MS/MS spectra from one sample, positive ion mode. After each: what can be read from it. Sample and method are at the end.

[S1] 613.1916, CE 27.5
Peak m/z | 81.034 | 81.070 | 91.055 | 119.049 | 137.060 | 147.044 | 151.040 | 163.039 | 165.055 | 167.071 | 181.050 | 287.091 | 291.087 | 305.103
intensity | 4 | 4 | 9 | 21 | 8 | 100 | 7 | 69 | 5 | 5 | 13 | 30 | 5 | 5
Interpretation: Tentative composition C31H33O13+.
Annotated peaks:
  305.103 C16H17O6+
  291.087 C15H15O6+
  287.091 C16H15O5+
  181.050 C9H9O4+
  167.071 C9H11O3+
  165.055 C9H9O3+
  163.039 C9H7O3+
  151.040 C8H7O3+
  147.044 C9H7O2+
  137.060 C8H9O2+
  119.049 C8H7O+
  91.055 C7H7+
  81.034 C5H5O+

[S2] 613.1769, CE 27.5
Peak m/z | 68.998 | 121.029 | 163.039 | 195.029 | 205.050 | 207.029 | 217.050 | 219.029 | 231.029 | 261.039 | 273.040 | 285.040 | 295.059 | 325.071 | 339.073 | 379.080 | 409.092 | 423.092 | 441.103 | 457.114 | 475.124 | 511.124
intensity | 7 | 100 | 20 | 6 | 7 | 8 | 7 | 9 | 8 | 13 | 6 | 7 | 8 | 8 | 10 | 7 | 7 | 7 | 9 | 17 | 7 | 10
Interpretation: [M+H]+ of C27H32O16; a weak lead is O=C(CC(=O)c1c(O)c(C2OC(CO)C(O)C(O)C2O)c(O)c(C2OC(CO)C(O)C(O)C2O)c1O)c1ccc(O)cc1 or something close to it.
Annotated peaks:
  511.124 C26H23O11+
  475.124 C23H23O11+
  441.103 C19H21O12+
  339.073 C15H15O9+
  325.071 C18H13O6+
  285.040 C15H9O6+
  273.040 C14H9O6+
  261.039 C13H9O6+
  231.029 C12H7O5+
  219.029 C11H7O5+
  217.050 C12H9O4+
  207.029 C10H7O5+
  205.050 C11H9O4+
  195.029 C9H7O5+
  163.039 C9H7O3+
  121.029 C7H5O2+
  68.998 C3HO2+
Candidates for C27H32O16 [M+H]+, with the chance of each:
  O=C(CC(=O)c1c(O)c(C2OC(CO)C(O)C(O)C2O)c(O)c(C2OC(CO)C(O)C(O)C2O)c1O)c1ccc(O)cc1 0.38
  O=C1CC(O)(c2ccc(O)cc2)Oc2c1c(O)c(C1OC(CO)C(O)C(O)C1O)c(O)c2C1OC(CO)C(O)C(O)C1O 0.13
  something else 0.49

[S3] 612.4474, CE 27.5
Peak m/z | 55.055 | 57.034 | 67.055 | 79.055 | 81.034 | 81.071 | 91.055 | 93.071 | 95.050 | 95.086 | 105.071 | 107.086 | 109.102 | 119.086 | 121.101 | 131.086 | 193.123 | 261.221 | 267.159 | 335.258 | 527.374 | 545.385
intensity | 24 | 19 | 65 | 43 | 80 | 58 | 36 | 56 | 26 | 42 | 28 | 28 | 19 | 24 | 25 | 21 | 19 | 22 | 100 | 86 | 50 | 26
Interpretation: Likely formula C34H58O8 ([M+NH4]+, ion C34H62NO8+).
Annotated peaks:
  545.385 C33H53O6+ loss of CH9NO2
  527.374 C33H51O5+ loss of CH11NO3
  335.258 C21H35O3+
  267.159 C15H23O4+
  261.221 C18H29O+
  193.123 C12H17O2+
  131.086 C10H11+
  121.101 C9H13+
  119.086 C9H11+
  109.102 C8H13+
  107.086 C8H11+
  105.071 C8H9+
  95.086 C7H11+
  95.050 C6H7O+
  93.071 C7H9+
  91.055 C7H7+
  81.071 C6H9+
  81.034 C5H5O+
  79.055 C6H7+
  67.055 C5H7+
  57.034 C3H5O+
  55.055 C4H7+

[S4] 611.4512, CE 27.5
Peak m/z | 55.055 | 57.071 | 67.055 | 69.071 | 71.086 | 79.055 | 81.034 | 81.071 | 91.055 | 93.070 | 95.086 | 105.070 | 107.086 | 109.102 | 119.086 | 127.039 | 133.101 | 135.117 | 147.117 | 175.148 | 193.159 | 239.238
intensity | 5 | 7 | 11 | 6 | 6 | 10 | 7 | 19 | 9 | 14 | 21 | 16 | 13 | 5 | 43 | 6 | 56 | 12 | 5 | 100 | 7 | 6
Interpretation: Ranked ion formulas (unconfirmed): C35H63O8+, score 0.43. Fragments with one fitting formula: 135.117 C10H15+, 133.101 C10H13+, 127.039 C6H7O3+, 119.086 C9H11+, 107.086 C8H11+, 105.070 C8H9+, 95.086 C7H11+, 93.070 C7H9+, 91.055 C7H7+, 81.071 C6H9+, 81.034 C5H5O+.

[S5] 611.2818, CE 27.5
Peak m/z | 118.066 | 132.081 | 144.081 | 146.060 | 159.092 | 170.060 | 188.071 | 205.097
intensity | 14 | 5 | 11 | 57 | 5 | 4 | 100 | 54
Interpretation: Ranked ion formulas (unconfirmed): C29H43N2O12+, score 0.39. Fragments with one fitting formula: 159.092 C10H11N2+, 144.081 C10H10N+, 118.066 C8H8N+.

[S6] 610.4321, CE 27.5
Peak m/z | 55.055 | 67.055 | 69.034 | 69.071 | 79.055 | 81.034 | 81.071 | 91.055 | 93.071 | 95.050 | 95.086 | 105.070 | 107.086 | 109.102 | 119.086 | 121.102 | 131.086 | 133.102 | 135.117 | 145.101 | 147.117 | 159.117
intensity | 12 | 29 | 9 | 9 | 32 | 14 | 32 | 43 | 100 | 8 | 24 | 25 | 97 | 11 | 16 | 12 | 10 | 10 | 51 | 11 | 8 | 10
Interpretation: Likely formula C34H56O8 ([M+NH4]+, ion C34H60NO8+).
Annotated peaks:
  159.117 C12H15+
  147.117 C11H15+
  145.101 C11H13+
  135.117 C10H15+
  133.102 C10H13+
  131.086 C10H11+
  121.102 C9H13+
  119.086 C9H11+
  109.102 C8H13+
  107.086 C8H11+
  105.070 C8H9+
  95.086 C7H11+
  95.050 C6H7O+
  93.071 C7H9+
  91.055 C7H7+
  81.071 C6H9+
  81.034 C5H5O+
  79.055 C6H7+
  69.071 C5H9+
  69.034 C4H5O+
  67.055 C5H7+
  55.055 C4H7+

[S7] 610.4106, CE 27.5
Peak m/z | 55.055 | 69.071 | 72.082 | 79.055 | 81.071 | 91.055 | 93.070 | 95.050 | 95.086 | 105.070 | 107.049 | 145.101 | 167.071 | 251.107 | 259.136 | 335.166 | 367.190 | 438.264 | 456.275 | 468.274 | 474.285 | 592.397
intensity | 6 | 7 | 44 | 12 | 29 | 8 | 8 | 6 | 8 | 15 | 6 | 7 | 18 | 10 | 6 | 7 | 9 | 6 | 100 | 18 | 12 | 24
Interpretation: Fragments with one fitting formula: 167.071 C9H11O3+, 145.101 C11H13+, 107.049 C7H7O+, 105.070 C8H9+, 95.086 C7H11+, 95.050 C6H7O+, 93.070 C7H9+, 91.055 C7H7+, 81.071 C6H9+, 79.055 C6H7+, 69.071 C5H9+.

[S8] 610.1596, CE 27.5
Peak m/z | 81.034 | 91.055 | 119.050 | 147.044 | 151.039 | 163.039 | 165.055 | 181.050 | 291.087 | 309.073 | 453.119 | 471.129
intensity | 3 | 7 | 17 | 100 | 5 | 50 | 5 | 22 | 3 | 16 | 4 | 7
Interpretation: Tentative composition C27H32NO13S+.
Annotated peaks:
  471.129 C24H23O10+
  181.050 C9H9O4+
  165.055 C9H9O3+
  163.039 C9H7O3+
  151.039 C8H7O3+
  147.044 C9H7O2+
  119.050 C8H7O+
  91.055 C7H7+

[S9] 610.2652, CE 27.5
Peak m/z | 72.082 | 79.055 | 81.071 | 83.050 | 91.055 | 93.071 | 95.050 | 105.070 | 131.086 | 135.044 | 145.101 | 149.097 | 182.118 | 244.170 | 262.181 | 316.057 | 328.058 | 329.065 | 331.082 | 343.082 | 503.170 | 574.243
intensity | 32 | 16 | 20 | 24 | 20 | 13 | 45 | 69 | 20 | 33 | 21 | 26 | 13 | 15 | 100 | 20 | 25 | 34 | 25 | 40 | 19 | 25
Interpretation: Ranked ion formulas (unconfirmed): C33H40NO10+, score 0.63. Assuming C33H40NO10+: fragment formulas: 574.243 C33H36NO8+, 343.082 C18H15O7+, 331.082 C17H15O7+, 329.065 C17H13O7+, 262.181 C16H24NO2+, 244.170 C16H22NO+, 182.118 C10H16NO2+, 149.097 C10H13O+, 145.101 C11H13+, 135.044 C8H7O2+, 131.086 C10H11+, 105.070 C8H9+, 95.050 C6H7O+, 93.071 C7H9+, 91.055 C7H7+, 83.050 C5H7O+, 81.071 C6H9+, 79.055 C6H7+, 72.082 C4H10N+.

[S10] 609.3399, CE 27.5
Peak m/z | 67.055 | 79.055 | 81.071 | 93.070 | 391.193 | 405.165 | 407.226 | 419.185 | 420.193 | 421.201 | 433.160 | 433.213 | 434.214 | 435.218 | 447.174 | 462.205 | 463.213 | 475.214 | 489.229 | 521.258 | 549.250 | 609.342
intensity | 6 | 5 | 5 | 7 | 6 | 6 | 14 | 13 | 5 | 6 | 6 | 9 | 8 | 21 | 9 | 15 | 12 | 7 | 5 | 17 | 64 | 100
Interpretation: Fragments with one fitting formula: 93.070 C7H9+, 81.071 C6H9+, 79.055 C6H7+.

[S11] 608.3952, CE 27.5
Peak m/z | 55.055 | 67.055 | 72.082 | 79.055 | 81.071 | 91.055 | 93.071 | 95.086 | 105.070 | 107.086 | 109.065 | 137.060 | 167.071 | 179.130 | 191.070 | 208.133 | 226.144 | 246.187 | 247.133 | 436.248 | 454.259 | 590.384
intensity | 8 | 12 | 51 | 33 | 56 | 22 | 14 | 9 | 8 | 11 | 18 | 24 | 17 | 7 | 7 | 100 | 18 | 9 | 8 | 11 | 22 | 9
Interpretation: Tentative composition C37H54NO6+.
Annotated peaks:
  590.384 C37H52NO5+ loss of H2O
  454.259 C27H36NO5+
  247.133 C15H19O3+
  226.144 C12H20NO3+
  208.133 C12H18NO2+
  191.070 C11H11O3+
  167.071 C9H11O3+
  137.060 C8H9O2+
  109.065 C7H9O+
  107.086 C8H11+
  105.070 C8H9+
  95.086 C7H11+
  93.071 C7H9+
  91.055 C7H7+
  81.071 C6H9+
  79.055 C6H7+
  72.082 C4H10N+
  67.055 C5H7+
  55.055 C4H7+

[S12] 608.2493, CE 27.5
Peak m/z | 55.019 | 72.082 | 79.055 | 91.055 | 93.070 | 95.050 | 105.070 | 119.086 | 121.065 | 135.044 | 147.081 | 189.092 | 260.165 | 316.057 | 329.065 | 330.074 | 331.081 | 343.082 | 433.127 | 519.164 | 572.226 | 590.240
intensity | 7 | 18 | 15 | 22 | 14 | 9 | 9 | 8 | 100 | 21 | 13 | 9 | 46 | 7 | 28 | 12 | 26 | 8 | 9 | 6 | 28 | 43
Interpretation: Ranked ion formulas (unconfirmed): C33H38NO10+, score 0.87. Assuming C33H38NO10+: fragments: 590.240 C33H36NO9+, 343.082 C18H15O7+, 331.081 C17H15O7+, 329.065 C17H13O7+, 260.165 C16H22NO2+, 189.092 C12H13O2+, 147.081 C10H11O+, 135.044 C8H7O2+, 121.065 C8H9O+, 119.086 C9H11+, 105.070 C8H9+, 95.050 C6H7O+, 93.070 C7H9+, 91.055 C7H7+, 79.055 C6H7+, 72.082 C4H10N+, 55.019 C3H3O+. Mass differences fit H2O to 590.240.

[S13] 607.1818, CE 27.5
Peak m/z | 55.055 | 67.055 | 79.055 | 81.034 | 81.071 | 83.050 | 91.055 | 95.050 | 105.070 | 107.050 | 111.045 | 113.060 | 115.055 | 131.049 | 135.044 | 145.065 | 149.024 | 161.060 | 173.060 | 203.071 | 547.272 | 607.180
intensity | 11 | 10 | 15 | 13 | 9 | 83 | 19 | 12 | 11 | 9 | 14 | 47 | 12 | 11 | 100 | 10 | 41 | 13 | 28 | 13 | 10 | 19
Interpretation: Tentative composition C32H31O12+.
Annotated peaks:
  607.180 C32H31O12+ (precursor)
  203.071 C12H11O3+
  173.060 C11H9O2+
  161.060 C10H9O2+
  149.024 C8H5O3+
  145.065 C10H9O+
  135.044 C8H7O2+
  131.049 C9H7O+
  115.055 C9H7+
  113.060 C6H9O2+
  111.045 C6H7O2+
  107.050 C7H7O+
  105.070 C8H9+
  95.050 C6H7O+
  91.055 C7H7+
  83.050 C5H7O+
  81.071 C6H9+
  81.034 C5H5O+
  79.055 C6H7+
  67.055 C5H7+
  55.055 C4H7+

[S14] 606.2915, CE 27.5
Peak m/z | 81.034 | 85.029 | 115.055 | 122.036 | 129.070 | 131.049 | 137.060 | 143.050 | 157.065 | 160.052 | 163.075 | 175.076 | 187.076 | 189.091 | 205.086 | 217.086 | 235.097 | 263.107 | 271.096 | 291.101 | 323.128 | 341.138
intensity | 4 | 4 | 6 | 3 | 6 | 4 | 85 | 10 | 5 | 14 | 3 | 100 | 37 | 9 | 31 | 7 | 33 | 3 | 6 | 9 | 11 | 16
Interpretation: Likely formula C31H40O11 ([M+NH4]+, ion C31H44NO11+).
Annotated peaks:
  341.138 C20H21O5+
  323.128 C20H19O4+
  291.101 C19H15O3+
  235.097 C13H15O4+
  217.086 C13H13O3+
  205.086 C12H13O3+
  189.091 C12H13O2+
  187.076 C12H11O2+
  175.076 C11H11O2+
  160.052 C10H8O2+•
  157.065 C11H9O+
  143.050 C10H7O+
  137.060 C8H9O2+
  129.070 C10H9+
  115.055 C9H7+
  85.029 C4H5O2+

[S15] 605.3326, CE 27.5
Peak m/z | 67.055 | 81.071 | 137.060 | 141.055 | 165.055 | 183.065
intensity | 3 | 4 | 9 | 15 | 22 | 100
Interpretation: Tentative composition C33H49O10+.
Annotated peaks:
  183.065 C9H11O4+
  165.055 C9H9O3+
  141.055 C7H9O3+
  137.060 C8H9O2+

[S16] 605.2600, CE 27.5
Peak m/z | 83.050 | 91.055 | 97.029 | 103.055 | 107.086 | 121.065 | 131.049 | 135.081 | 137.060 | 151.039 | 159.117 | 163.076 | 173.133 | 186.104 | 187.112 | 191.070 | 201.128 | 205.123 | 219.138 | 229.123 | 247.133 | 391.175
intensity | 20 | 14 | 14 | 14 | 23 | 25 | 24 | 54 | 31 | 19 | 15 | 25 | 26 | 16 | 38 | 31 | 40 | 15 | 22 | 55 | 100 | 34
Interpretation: Likely formula C31H40O12 ([M+H]+, ion C31H41O12+).
Annotated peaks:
  391.175 C21H27O7+
  247.133 C15H19O3+
  229.123 C15H17O2+
  219.138 C14H19O2+
  205.123 C13H17O2+
  201.128 C14H17O+
  191.070 C11H11O3+
  187.112 C13H15O+
  186.104 C13H14O+•
  173.133 C13H17+
  163.076 C10H11O2+
  159.117 C12H15+
  151.039 C8H7O3+
  137.060 C8H9O2+
  135.081 C9H11O+
  131.049 C9H7O+
  121.065 C8H9O+
  107.086 C8H11+
  103.055 C8H7+
  97.029 C5H5O2+
  91.055 C7H7+
  83.050 C5H7O+

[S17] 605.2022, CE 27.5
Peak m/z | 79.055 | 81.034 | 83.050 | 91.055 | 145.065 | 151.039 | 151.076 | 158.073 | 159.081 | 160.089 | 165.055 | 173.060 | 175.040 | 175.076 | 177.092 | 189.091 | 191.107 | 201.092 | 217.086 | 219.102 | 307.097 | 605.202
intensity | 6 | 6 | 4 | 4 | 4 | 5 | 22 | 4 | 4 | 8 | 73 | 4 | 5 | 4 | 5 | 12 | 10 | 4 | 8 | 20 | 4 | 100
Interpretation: Ranked ion formulas (unconfirmed): C33H33O11+, score 0.84. If right, neutral C33H32O11, [M+H]+. Assuming C33H33O11+: peaks explained: 307.097 C19H15O4+, 219.102 C13H15O3+, 217.086 C13H13O3+, 201.092 C13H13O2+, 191.107 C12H15O2+, 189.091 C12H13O2+, 177.092 C11H13O2+, 175.076 C11H11O2+, 175.040 C10H7O3+, 173.060 C11H9O2+, 165.055 C9H9O3+, 159.081 C11H11O+, 151.076 C9H11O2+, 151.039 C8H7O3+, 145.065 C10H9O+, 91.055 C7H7+, 83.050 C5H7O+, 81.034 C5H5O+, 79.055 C6H7+.

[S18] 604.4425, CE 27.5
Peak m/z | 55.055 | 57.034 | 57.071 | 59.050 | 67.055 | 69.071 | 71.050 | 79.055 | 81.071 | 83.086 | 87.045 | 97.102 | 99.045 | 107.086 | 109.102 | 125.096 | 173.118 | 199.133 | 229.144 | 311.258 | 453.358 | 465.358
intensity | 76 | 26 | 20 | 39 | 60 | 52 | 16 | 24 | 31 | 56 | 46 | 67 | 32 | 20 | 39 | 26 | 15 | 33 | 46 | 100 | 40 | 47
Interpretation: Tentative composition C32H62NO9+. The call may need more than this one scan.
Annotated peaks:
  453.358 C27H49O5+
  311.258 C19H35O3+
  229.144 C12H21O4+
  199.133 C11H19O3+
  173.118 C9H17O3+
  125.096 C8H13O+
  109.102 C8H13+
  107.086 C8H11+
  99.045 C5H7O2+
  97.102 C7H13+
  87.045 C4H7O2+
  83.086 C6H11+
  81.071 C6H9+
  79.055 C6H7+
  71.050 C4H7O+
  69.071 C5H9+
  67.055 C5H7+
  59.050 C3H7O+
  57.071 C4H9+
  57.034 C3H5O+
  55.055 C4H7+

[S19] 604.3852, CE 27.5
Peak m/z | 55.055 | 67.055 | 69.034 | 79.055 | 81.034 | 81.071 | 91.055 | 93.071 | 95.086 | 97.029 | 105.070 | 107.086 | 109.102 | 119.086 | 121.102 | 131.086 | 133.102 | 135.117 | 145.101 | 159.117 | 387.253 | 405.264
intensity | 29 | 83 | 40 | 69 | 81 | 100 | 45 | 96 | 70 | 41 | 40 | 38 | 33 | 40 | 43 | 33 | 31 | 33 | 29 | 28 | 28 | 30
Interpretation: Tentative composition C34H54NO8+.
Annotated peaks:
  405.264 C24H37O5+
  387.253 C24H35O4+
  159.117 C12H15+
  145.101 C11H13+
  135.117 C10H15+
  133.102 C10H13+
  131.086 C10H11+
  121.102 C9H13+
  119.086 C9H11+
  109.102 C8H13+
  107.086 C8H11+
  105.070 C8H9+
  97.029 C5H5O2+
  95.086 C7H11+
  93.071 C7H9+
  91.055 C7H7+
  81.071 C6H9+
  81.034 C5H5O+
  79.055 C6H7+
  69.034 C4H5O+
  67.055 C5H7+
  55.055 C4H7+

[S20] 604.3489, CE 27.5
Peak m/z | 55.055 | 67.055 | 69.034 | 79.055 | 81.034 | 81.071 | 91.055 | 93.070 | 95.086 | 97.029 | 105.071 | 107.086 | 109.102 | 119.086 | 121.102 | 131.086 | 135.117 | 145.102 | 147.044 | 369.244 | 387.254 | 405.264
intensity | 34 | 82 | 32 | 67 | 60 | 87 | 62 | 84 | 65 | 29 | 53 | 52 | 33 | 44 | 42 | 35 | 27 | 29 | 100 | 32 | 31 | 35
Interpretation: Likely formula C33H46O9 ([M+NH4]+, ion C33H50NO9+).
Annotated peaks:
  405.264 C24H37O5+
  387.254 C24H35O4+
  369.244 C24H33O3+
  147.044 C9H7O2+
  145.102 C11H13+
  135.117 C10H15+
  131.086 C10H11+
  121.102 C9H13+
  119.086 C9H11+
  109.102 C8H13+
  107.086 C8H11+
  105.071 C8H9+
  97.029 C5H5O2+
  95.086 C7H11+
  93.070 C7H9+
  91.055 C7H7+
  81.071 C6H9+
  81.034 C5H5O+
  79.055 C6H7+
  69.034 C4H5O+
  67.055 C5H7+
  55.055 C4H7+

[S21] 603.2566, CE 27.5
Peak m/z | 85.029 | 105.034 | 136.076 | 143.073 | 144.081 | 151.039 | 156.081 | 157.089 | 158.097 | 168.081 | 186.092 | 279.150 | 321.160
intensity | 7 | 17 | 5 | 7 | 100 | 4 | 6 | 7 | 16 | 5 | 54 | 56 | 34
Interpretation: Fragments with one fitting formula: 158.097 C11H12N+, 156.081 C11H10N+, 144.081 C10H10N+, 136.076 C8H10NO+, 85.029 C4H5O2+.

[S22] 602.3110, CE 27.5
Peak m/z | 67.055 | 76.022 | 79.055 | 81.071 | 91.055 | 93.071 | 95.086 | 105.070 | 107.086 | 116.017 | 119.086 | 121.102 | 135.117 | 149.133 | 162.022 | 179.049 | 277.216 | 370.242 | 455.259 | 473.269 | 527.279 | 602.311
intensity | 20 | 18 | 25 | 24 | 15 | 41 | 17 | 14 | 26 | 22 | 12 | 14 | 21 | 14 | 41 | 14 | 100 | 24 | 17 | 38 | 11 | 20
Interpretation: Likely formula C28H47N3O9S ([M+H]+, ion C28H48N3O9S+). Likely class: Carboxylic acids and derivatives.
Annotated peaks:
  602.311 C28H48N3O9S+ (precursor)
  527.279 C26H43N2O7S+ loss of C2H5NO2
  473.269 C23H41N2O6S+
  455.259 C23H39N2O5S+
  370.242 C20H36NO3S+
  277.216 C18H29O2+
  162.022 C5H8NO3S+
  149.133 C11H17+
  135.117 C10H15+
  121.102 C9H13+
  119.086 C9H11+
  116.017 C4H6NOS+
  107.086 C8H11+
  105.070 C8H9+
  95.086 C7H11+
  93.071 C7H9+
  91.055 C7H7+
  81.071 C6H9+
  79.055 C6H7+
  76.022 C2H6NS+
  67.055 C5H7+

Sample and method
Source given for the study: Zanthoxylum armatum
Instrument: Q Exactive
Project: Reference metabolome of Zanthoxylum armatum, several tissues, redundant spectra removed
